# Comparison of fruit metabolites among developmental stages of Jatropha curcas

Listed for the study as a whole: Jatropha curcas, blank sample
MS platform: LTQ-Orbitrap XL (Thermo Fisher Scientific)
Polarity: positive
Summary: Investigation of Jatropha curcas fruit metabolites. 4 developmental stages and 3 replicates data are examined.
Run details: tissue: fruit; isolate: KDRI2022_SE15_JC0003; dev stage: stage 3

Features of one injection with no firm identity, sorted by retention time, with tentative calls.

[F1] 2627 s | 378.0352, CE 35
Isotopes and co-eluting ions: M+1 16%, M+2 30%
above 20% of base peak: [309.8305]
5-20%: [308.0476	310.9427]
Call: Reads as inorganic or metal-containing ion. This scan alone may not settle the call.

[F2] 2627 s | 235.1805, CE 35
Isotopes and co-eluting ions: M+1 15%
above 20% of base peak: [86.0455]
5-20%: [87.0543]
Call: Tentative composition C14H23N2O+. Much of the strong signal is not assigned to this ion.

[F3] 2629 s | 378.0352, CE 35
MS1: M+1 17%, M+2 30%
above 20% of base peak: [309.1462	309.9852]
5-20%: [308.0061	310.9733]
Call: Reads as inorganic or metal-containing ion.

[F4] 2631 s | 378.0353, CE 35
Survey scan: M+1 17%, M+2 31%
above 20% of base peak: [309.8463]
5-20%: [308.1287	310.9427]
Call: Reads as inorganic or metal-containing ion. This scan alone may not settle the call.

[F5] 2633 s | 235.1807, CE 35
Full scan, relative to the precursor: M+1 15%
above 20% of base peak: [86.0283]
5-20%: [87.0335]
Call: Tentative composition C14H23N2O+. Much of the strong signal is not assigned to this ion.

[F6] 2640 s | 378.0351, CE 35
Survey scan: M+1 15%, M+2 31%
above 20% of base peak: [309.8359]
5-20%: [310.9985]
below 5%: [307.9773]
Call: Reads as inorganic or metal-containing ion. This scan alone may not settle the call.

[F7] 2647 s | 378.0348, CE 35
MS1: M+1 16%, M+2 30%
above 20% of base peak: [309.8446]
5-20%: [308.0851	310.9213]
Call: Reads as inorganic or metal-containing ion. This scan alone may not settle the call.

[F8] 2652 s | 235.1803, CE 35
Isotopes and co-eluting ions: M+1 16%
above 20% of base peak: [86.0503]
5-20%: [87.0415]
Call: Tentative composition C14H23N2O+. Much of the strong signal is not assigned to this ion.
